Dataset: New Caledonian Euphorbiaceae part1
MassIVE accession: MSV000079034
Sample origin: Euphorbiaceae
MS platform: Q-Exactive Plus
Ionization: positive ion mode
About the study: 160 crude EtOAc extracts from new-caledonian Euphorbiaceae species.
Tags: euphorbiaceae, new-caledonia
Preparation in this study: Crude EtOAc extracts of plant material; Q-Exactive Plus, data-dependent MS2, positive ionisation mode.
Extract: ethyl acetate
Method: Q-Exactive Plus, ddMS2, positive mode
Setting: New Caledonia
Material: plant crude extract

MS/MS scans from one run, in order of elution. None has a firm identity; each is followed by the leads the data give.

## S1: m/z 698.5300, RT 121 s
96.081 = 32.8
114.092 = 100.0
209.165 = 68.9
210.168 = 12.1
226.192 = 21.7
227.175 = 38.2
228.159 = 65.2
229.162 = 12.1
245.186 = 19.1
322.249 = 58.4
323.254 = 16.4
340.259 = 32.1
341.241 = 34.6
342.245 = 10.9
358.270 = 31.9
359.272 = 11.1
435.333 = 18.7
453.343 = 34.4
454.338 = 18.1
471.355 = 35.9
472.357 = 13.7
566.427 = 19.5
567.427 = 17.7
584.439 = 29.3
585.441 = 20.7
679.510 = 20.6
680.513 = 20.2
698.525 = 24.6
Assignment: Fragments with one fitting formula: 114.092 C6H12NO+, 96.081 C6H10N+.

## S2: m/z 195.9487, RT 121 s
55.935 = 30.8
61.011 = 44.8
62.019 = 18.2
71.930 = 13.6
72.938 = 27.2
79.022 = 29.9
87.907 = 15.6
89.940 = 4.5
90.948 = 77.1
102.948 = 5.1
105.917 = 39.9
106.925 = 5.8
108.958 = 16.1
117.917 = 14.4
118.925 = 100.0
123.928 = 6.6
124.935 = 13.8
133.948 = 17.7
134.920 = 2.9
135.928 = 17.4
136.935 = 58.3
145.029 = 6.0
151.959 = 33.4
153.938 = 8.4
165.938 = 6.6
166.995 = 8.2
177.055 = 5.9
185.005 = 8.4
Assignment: Likely inorganic or metal-containing ion. Confidence 0.80.

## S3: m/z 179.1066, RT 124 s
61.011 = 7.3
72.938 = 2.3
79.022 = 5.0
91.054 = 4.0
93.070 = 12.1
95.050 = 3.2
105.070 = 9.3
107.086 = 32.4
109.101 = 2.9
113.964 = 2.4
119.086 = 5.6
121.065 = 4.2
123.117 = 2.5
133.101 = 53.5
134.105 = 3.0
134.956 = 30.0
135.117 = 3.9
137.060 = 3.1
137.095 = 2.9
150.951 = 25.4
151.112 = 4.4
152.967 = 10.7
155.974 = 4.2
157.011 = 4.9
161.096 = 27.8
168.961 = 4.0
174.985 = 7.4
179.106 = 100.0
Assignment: Fragments with one fitting formula: 151.112 C10H15O+, 121.065 C8H9O+, 119.086 C9H11+, 109.101 C8H13+, 107.086 C8H11+, 105.070 C8H9+, 95.050 C6H7O+, 93.070 C7H9+, 91.054 C7H7+.

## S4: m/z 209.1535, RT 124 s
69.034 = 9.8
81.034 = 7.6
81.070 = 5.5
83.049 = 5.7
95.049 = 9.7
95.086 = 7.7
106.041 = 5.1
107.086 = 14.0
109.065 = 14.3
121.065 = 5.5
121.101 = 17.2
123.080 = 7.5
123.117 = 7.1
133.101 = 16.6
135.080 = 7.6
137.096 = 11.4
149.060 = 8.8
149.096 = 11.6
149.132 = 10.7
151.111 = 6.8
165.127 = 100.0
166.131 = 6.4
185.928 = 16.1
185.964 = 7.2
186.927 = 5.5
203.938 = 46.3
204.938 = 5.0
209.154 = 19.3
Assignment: Fragments with one fitting formula: 165.127 C11H17O+, 149.132 C11H17+, 137.096 C9H13O+, 135.080 C9H11O+, 123.080 C8H11O+, 121.065 C8H9O+, 109.065 C7H9O+, 107.086 C8H11+, 95.086 C7H11+, 95.049 C6H7O+, 83.049 C5H7O+, 81.070 C6H9+, 81.034 C5H5O+, 69.034 C4H5O+.

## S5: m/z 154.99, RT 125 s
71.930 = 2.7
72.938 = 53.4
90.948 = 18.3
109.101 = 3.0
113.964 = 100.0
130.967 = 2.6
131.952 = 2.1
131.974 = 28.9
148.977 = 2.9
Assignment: Likely inorganic or metal-containing ion. Confidence 0.80.

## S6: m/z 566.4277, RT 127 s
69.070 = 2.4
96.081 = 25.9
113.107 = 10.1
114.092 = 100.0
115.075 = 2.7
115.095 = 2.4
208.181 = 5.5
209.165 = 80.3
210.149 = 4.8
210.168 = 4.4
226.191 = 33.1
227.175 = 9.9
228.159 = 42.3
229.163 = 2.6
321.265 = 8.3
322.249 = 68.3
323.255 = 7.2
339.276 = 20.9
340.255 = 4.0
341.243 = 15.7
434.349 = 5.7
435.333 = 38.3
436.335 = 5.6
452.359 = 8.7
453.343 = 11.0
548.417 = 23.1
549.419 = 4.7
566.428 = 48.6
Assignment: Fragments with one fitting formula: 114.092 C6H12NO+, 113.107 C6H13N2+, 96.081 C6H10N+.

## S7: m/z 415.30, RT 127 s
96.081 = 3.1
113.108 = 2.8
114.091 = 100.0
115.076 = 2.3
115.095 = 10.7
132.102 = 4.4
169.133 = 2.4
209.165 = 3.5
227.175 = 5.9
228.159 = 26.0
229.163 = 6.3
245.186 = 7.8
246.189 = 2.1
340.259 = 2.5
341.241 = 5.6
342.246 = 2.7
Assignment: Tentative composition C21H40N3O5+. What was isolated is the M+1 isotope of that ion. Confidence 0.76.

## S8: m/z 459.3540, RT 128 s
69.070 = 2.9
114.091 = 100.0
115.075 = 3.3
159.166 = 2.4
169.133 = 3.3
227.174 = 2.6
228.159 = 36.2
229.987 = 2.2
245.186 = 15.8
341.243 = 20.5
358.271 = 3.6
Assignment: Fragments with one fitting formula: 114.091 C6H12NO+.

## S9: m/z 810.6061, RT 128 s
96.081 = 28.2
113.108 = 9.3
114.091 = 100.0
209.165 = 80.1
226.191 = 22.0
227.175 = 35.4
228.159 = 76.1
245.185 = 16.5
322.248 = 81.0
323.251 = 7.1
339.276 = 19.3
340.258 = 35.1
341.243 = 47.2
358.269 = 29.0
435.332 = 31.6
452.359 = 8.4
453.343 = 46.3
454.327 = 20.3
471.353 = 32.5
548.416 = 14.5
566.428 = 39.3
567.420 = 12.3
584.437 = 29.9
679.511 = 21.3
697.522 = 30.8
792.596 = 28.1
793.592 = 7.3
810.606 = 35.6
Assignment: Fragments with one fitting formula: 114.091 C6H12NO+, 113.108 C6H13N2+, 96.081 C6H10N+.

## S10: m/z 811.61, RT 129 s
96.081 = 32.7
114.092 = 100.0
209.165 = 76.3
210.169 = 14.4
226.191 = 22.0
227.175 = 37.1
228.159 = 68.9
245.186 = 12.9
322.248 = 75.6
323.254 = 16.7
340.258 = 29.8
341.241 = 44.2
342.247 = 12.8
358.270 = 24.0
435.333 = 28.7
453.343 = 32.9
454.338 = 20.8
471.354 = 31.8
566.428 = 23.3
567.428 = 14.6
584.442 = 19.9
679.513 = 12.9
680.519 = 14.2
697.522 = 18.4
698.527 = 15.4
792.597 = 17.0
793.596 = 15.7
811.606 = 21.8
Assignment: Likely formula C42H79N7O8 ([M+H]+, ion C42H80N7O8+). What was isolated is the M+1 isotope of that ion. Confidence 0.71.

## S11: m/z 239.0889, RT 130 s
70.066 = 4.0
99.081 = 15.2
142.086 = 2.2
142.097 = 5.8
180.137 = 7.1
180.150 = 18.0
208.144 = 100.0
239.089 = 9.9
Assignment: Fragments with one fitting formula: 142.097 C6H12N3O+, 99.081 C6H11O+.

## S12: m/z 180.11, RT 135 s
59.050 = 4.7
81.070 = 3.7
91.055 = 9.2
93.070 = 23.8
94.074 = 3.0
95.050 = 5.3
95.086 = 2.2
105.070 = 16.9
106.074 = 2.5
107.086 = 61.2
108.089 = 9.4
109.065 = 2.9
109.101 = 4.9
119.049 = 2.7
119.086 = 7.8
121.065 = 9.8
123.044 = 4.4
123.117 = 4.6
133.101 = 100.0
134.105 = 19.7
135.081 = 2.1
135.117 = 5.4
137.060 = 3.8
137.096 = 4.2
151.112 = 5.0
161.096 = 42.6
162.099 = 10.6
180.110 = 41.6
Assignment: Likely formula C11H14O2 ([M+H]+, ion C11H15O2+). What was isolated is the M+1 isotope of that ion. Confidence 0.72.

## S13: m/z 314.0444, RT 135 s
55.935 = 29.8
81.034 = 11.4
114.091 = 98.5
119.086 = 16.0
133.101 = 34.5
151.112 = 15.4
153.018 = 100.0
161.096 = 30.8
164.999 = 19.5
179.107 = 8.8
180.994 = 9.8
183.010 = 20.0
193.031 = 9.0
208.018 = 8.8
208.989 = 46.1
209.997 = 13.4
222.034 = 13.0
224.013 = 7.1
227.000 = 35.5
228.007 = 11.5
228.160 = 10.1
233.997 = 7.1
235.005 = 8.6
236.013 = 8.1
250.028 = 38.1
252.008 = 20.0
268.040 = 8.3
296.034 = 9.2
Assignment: Reads as iron adduct ion (FeC12H18O6+). Confidence 0.67.

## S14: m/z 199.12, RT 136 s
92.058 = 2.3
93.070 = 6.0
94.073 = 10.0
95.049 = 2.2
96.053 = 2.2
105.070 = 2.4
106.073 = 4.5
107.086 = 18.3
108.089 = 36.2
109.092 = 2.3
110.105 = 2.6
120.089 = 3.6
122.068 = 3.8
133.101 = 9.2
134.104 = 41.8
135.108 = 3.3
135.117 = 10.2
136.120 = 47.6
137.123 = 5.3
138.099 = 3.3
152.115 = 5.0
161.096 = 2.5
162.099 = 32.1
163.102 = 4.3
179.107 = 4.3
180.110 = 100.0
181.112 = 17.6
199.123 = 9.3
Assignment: Fragments with one fitting formula: 107.086 C8H11+, 93.070 C7H9+.

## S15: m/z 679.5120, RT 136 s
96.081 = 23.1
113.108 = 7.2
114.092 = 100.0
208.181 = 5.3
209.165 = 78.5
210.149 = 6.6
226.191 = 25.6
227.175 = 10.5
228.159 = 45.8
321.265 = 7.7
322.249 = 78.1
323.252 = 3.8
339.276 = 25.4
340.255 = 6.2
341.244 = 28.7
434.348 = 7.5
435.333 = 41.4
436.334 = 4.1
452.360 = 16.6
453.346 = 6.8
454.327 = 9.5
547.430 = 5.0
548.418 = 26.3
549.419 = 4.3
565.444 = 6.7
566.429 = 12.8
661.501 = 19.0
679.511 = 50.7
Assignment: Fragments with one fitting formula: 114.092 C6H12NO+, 113.108 C6H13N2+, 96.081 C6H10N+.

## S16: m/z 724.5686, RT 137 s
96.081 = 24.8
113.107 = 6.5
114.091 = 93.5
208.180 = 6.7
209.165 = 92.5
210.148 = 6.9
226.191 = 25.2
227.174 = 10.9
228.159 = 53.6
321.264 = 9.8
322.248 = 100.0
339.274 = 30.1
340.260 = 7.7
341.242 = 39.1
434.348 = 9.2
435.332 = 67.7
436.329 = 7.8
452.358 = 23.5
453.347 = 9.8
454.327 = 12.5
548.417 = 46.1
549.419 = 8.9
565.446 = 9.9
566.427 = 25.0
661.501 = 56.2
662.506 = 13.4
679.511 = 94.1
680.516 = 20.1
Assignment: Fragments with one fitting formula: 114.091 C6H12NO+, 113.107 C6H13N2+, 96.081 C6H10N+.

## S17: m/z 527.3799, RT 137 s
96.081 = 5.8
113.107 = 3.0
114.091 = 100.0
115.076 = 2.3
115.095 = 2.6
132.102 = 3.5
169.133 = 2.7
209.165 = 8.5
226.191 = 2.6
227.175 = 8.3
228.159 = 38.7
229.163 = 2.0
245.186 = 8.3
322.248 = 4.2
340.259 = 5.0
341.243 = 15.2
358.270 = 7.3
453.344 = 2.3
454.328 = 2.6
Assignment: Fragments with one fitting formula: 114.091 C6H12NO+, 96.081 C6H10N+.

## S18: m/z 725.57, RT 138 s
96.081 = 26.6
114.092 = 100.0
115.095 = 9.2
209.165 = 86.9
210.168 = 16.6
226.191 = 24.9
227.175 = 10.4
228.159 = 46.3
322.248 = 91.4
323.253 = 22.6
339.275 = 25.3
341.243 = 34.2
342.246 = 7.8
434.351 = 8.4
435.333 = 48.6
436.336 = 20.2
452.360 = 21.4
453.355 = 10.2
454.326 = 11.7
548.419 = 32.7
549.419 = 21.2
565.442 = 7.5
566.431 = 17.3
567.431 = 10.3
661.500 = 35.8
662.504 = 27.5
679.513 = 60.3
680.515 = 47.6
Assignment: Fragments with one fitting formula: 114.092 C6H12NO+, 96.081 C6H10N+.

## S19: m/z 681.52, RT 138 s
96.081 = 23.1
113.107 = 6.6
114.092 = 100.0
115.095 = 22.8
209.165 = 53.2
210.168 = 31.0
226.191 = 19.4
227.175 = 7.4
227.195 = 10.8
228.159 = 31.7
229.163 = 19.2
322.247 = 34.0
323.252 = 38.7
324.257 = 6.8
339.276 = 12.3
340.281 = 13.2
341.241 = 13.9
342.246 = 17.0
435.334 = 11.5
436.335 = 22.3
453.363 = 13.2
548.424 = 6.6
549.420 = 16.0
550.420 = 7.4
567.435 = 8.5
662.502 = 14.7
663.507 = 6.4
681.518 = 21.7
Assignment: Fragments with one fitting formula: 114.092 C6H12NO+, 113.107 C6H13N2+, 96.081 C6H10N+.
